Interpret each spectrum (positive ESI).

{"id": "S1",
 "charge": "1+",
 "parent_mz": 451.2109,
 "msms": [[95.049, 100, "C6H7O+"], [297.148, 19, "C19H21O3+"], [67.054, 18, "C5H7+"], [391.188, 16], [331.168, 10, "C23H23O2+"], [359.163, 8, "C24H23O3+ (loss of C3H8O3)"], [373.176, 8], [225.092, 7], [149.096, 7, "C10H13O+"], [137.095, 7, "C9H13O+"], [331.131, 7], [221.132, 6, "C17H17+"], [81.033, 6, "C5H5O+"], [137.060, 6, "C8H9O2+"], [185.131, 5, "C14H17+"], [147.116, 5, "C11H15+"], [365.175, 5, "C23H25O4+ (loss of C4H6O2)"], [81.070, 5, "C6H9+"], [93.069, 4, "C7H9+"], [173.134, 4], [162.962, 4], [72.940, 4], [184.136, 4], [63.095, 4]]}
Interpretation: Tentative composition C27H31O6+. RT = 10.3 min

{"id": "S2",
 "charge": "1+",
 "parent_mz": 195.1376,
 "msms": [[113.964, 100], [195.137, 33, "precursor"], [135.117, 30, "C10H15+ (loss of C2H4O2)"], [81.070, 25, "C6H9+"], [109.101, 18, "C8H13+ (loss of C4H6O2)"], [177.127, 17, "C12H17O+ (loss of H2O)"], [89.059, 16], [107.085, 16, "C8H11+ (loss of C4H8O2)"], [163.075, 15], [121.101, 13, "C9H13+ (loss of C3H6O2)"], [93.070, 13, "C7H9+"], [72.937, 12], [159.116, 12, "C12H15+ (loss of 2 H2O)"], [149.132, 11, "C11H17+ (loss of CH2O2)"], [95.085, 11, "C7H11+"], [112.967, 11], [137.096, 10, "C9H13O+ (loss of C3H6O)"], [139.075, 9, "C8H11O2+ (loss of C4H8)"], [177.163, 5], [127.979, 5], [79.054, 5, "C6H7+"], [177.091, 4], [67.054, 4, "C5H7+"], [109.065, 4], [119.085, 4], [111.080, 3], [155.107, 3], [153.127, 3]]}
Interpretation: Composition C12H19O2+; not identified further. RT = 10.3 min

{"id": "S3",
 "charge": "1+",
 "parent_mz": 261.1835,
 "msms": [[203.179, 100, "C15H23+ (loss of C2H2O2)"], [221.189, 17], [147.117, 15, "C11H15+"], [95.085, 13, "C7H11+"], [109.101, 13, "C8H13+"], [163.148, 12, "C12H19+ (loss of C5H6O2)"], [119.085, 10, "C9H11+"], [107.085, 9, "C8H11+"], [201.163, 9, "C15H21+ (loss of C2H4O2)"], [81.070, 8, "C6H9+"], [133.101, 8, "C10H13+"], [121.101, 7, "C9H13+"], [219.174, 7, "C15H23O+ (loss of C2H2O)"], [105.070, 7, "C8H9+"], [161.132, 6, "C12H17+"], [145.101, 6, "C11H13+"], [175.148, 6, "C13H19+ (loss of C4H6O2)"], [261.183, 4, "precursor"], [123.116, 4, "C9H15+"], [93.070, 4], [135.117, 4], [159.117, 4], [176.106, 3], [202.167, 3], [147.080, 2], [97.064, 2], [91.054, 2], [69.070, 2]]}
Interpretation: Tentative composition C17H25O2+. This scan alone may not settle the call. RT = 10.3 min

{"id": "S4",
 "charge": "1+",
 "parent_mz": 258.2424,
 "msms": [[205.195, 100, "C15H25+ (loss of 2 H2O + NH3)"], [149.132, 54], [135.117, 29, "C10H15+"], [95.085, 18, "C7H11+"], [109.101, 17, "C8H13+"], [123.117, 16, "C9H15+"], [206.198, 11], [81.070, 11, "C6H9+"], [121.101, 9, "C9H13+"], [157.101, 8], [217.159, 7], [107.085, 6, "C8H11+"], [222.194, 5], [204.183, 5], [93.070, 4, "C7H9+"], [150.136, 4], [69.070, 4], [199.147, 2], [67.054, 2]]}
Interpretation: [M+NH4]+ of C15H28O2; best candidate, uncertain: CC(C)(O)C1CCC2(C)CCCC(C)(O)C2C1. RT = 10.4 min.
Chance of each structure for C15H28O2 [M+NH4]+: CC(C)(O)C1CCC2(C)CCCC(C)(O)C2C1: 63%; Auberganol, CC1C(O)CCC2(C)CCC(C(C)(C)O)CC12: 5%; Cyclonerodiol, CC(C)=CCCC(C)(O)C1CCC(C)(O)C1C: 4%; something else: 28%

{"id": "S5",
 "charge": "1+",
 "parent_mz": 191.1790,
 "msms": [[59.049, 100], [135.117, 65, "C10H15+ (loss of C4H8)"], [191.179, 36, "precursor"], [107.085, 34, "C8H11+ (loss of C6H12)"], [149.023, 31], [121.101, 29, "C9H13+ (loss of C5H10)"], [95.085, 21, "C7H11+ (loss of C7H12)"], [109.101, 18, "C8H13+ (loss of C6H10)"], [57.070, 18, "C4H9+"], [93.070, 13, "C7H9+ (loss of C7H14)"], [150.027, 12], [173.096, 11], [149.931, 10], [149.133, 10, "C11H17+ (loss of C3H6)"], [119.086, 9, "C9H11+ (loss of C5H12)"], [145.101, 9], [81.070, 9, "C6H9+"], [133.101, 8, "C10H13+ (loss of C4H10)"], [69.070, 8, "C5H9+"], [83.085, 8, "C6H11+"], [131.085, 7], [149.096, 4], [136.120, 4], [91.054, 4], [108.904, 4], [121.065, 4], [105.070, 3], [173.133, 3]]}
Interpretation: Tentative composition C14H23+. This scan alone may not settle the call. RT = 10.4 min

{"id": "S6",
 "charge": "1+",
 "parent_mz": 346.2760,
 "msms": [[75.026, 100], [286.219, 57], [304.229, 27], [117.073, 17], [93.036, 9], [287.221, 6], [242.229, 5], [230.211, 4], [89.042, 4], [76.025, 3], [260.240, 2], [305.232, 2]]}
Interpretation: Mass differences fit C3H6 to 304.229. Ranked ion formulas (unconfirmed): C19H40NO2S+, score 0.75. The first would be C19H39NO2S as [M+H]+. Under C19H40NO2S+: assigned ions: 304.229 C16H34NO2S+, 286.219 C16H32NOS+, 117.073 C6H13S+, 93.036 C3H9OS+, 75.026 C3H7S+. RT = 10.4 min

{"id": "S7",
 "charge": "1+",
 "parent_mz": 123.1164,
 "msms": [[81.070, 100, "C6H9+ (loss of C3H6)"], [123.117, 62, "precursor"], [70.012, 17], [95.085, 16, "C7H11+ (loss of C2H4)"], [79.054, 15, "C6H7+ (loss of C3H8)"], [61.007, 14], [67.054, 14, "C5H7+ (loss of C4H8)"], [56.965, 5], [95.049, 5], [79.018, 4], [82.073, 3], [93.070, 3], [105.069, 3], [57.070, 3]]}
Interpretation: Composition C9H15+; not identified further. This scan alone may not settle the call. RT = 10.4 min

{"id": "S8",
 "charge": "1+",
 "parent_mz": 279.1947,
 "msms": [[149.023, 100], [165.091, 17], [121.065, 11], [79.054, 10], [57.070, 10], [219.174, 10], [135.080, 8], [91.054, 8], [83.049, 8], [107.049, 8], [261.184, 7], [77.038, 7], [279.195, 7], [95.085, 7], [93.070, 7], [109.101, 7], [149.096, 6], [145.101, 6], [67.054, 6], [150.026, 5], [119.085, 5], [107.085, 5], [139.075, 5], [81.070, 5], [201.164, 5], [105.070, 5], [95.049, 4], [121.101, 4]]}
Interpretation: Composition C17H27O3+; not identified further. RT = 10.4 min

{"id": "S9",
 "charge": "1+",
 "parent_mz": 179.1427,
 "msms": [[179.143, 100, "precursor"], [97.065, 94, "C6H9O+ (loss of C6H10)"], [109.065, 85, "C7H9O+ (loss of C5H10)"], [147.044, 60], [161.059, 30], [105.070, 25, "C8H9+ (loss of C4H10O)"], [161.132, 19, "C12H17+ (loss of H2O)"], [133.065, 13], [119.085, 11, "C9H11+ (loss of C3H8O)"], [119.049, 10], [81.070, 7, "C6H9+ (loss of C6H10O)"], [123.080, 6, "C8H11O+ (loss of C4H8)"], [121.101, 6, "C9H13+ (loss of C3H6O)"], [95.085, 4, "C7H11+ (loss of C5H8O)"], [139.039, 4], [91.054, 3], [98.068, 3], [93.070, 3], [95.049, 3], [133.101, 3], [148.047, 3], [111.044, 3], [162.135, 3], [161.096, 3], [89.059, 3], [110.068, 2], [83.049, 2], [55.018, 2]]}
Interpretation: C12H19O+; most likely C12H18O as [M+H]+. No structure assigned. RT = 10.5 min.
Chance of each structure for C12H18O [M+H]+: 8,8a-dimethyl-1,3,5,6,7,8-hexahydronaphthalen-2-one, CC1CCCC2=CCC(=O)CC21C: 4%; 4a,5-dimethyl-3,4,5,6,7,8-hexahydronaphthalen-2-one, CC1CCCC2=CC(=O)CCC21C: 4%; 4a,8-Dimethyl-4,4a,5,6,7,8-hexahydro-3H-, CC1CCCC2(C)CCC(=O)C=C12: 4%; 2,2,7a-trimethyl-1,3,6,7-tetrahydroinden-5-one, CC1(C)CC2=CC(=O)CCC2(C)C1: 4%; something else: 84%

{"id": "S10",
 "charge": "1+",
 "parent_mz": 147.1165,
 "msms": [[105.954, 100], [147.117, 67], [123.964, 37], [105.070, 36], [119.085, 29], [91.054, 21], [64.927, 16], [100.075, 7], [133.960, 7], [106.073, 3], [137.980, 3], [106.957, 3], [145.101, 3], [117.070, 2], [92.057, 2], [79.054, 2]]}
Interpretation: Tentative composition C11H15+. RT = 10.5 min

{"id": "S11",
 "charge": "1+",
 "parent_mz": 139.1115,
 "msms": [[139.112, 100, "precursor"], [111.044, 92], [93.033, 51], [95.085, 39, "C7H11+ (loss of C2H4O)"], [65.039, 31, "C5H5+ (loss of C4H10O)"], [81.070, 30, "C6H9+ (loss of C3H6O)"], [93.070, 30, "C7H9+ (loss of C2H6O)"], [121.101, 28, "C9H13+ (loss of H2O)"], [97.065, 14, "C6H9O+ (loss of C3H6)"], [98.984, 13], [83.049, 10, "C5H7O+ (loss of C4H8)"], [98.961, 10], [69.034, 6, "C4H5O+ (loss of C5H10)"], [87.061, 5]]}
Interpretation: Composition C9H15O+; not identified further. RT = 10.5 min

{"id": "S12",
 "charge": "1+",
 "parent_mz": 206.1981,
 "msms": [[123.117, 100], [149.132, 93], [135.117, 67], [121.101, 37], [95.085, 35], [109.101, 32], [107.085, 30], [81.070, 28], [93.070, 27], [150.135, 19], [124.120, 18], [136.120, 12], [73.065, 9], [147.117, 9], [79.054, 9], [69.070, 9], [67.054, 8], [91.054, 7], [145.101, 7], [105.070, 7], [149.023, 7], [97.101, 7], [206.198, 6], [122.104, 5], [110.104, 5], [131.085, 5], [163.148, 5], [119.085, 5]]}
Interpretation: Unknown. RT = 10.5 min

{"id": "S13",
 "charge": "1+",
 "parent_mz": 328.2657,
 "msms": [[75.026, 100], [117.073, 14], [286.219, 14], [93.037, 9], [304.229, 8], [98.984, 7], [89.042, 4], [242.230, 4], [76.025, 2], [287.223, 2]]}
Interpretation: Mass differences fit C3H6 to 286.219. Ranked ion formulas (unconfirmed): C19H38NOS+, score 0.40. RT = 10.6 min

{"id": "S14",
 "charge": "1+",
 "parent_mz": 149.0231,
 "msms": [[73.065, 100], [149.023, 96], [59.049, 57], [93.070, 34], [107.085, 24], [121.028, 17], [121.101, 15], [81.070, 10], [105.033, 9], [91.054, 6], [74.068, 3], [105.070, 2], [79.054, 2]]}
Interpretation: Tentative composition C8H5O3+. May be an in-source fragment. Much of the strong signal is not assigned to this ion. RT = 10.6 min

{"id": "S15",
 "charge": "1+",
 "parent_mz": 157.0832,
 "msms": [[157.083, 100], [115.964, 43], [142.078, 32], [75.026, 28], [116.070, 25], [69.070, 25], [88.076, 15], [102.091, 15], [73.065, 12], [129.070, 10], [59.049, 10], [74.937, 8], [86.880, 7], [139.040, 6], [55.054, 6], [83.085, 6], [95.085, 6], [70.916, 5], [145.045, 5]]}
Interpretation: Low-mass fragments fit 116.070 C5H10NO2+, 88.076 C4H10NO+, 73.065 C4H9O+, 59.049 C3H7O+. RT = 10.6 min

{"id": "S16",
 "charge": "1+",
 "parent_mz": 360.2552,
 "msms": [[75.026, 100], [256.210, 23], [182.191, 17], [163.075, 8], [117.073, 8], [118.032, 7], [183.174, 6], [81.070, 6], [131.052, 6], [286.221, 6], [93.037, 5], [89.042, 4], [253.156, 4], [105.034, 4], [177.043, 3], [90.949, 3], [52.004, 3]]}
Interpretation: Low-mass fragments fit 81.070 C6H9+. Ranked ion formulas (unconfirmed): C19H38NO3S+, score 0.46. RT = 10.6 min

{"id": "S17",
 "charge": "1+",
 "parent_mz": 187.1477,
 "msms": [[187.148, 100, "precursor"], [145.101, 83, "C11H13+ (loss of C3H6)"], [69.045, 59], [131.086, 52, "C10H11+ (loss of C4H8)"], [75.026, 37], [145.059, 13], [105.070, 13, "C8H9+ (loss of C6H10)"], [91.054, 13, "C7H7+ (loss of C7H12)"], [109.101, 12, "C8H13+ (loss of C6H6)"], [81.070, 11, "C6H9+"], [117.069, 11, "C9H9+ (loss of C5H10)"], [105.954, 10], [159.117, 9, "C12H15+ (loss of C2H4)"], [57.070, 9, "C4H9+"], [95.085, 9, "C7H11+ (loss of C7H8)"], [93.069, 9, "C7H9+ (loss of C7H10)"], [173.083, 8], [169.159, 8], [107.085, 6, "C8H11+ (loss of C6H8)"], [80.083, 6], [71.049, 6], [155.900, 6], [180.100, 6]]}
Interpretation: Composition C14H19+; not identified further. This scan alone may not settle the call. RT = 10.6 min

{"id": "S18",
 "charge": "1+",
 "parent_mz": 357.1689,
 "msms": [[161.096, 100, "C11H13O+"], [249.185, 70], [297.149, 37], [177.090, 30, "C11H13O2+"], [283.133, 17, "C18H19O3+ (loss of C3H6O2)"], [176.120, 17, "C12H16O+•"], [250.187, 17], [75.026, 13], [209.132, 11, "C16H17+"], [262.855, 9], [288.220, 8], [118.077, 8], [81.070, 7, "C6H9+"], [71.079, 6]]}
Interpretation: C21H25O5+; most likely C21H24O5 as [M+H]+. No structure assigned. RT = 10.7 min

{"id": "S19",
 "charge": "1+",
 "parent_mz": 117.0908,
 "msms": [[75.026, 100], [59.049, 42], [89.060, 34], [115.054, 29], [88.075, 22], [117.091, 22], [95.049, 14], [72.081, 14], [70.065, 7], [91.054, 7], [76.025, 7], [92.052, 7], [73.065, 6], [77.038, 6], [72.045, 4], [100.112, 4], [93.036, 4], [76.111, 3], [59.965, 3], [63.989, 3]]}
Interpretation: Tentative composition C6H13O2+. May be an in-source fragment. RT = 10.8 min

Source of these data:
The study covers: Aspergillaceae sp., Meruliaceae sp.
Instrument: Q Exactive Plus
Material: unwetted wood shavings
Extract: 50/50 methanol/water
Data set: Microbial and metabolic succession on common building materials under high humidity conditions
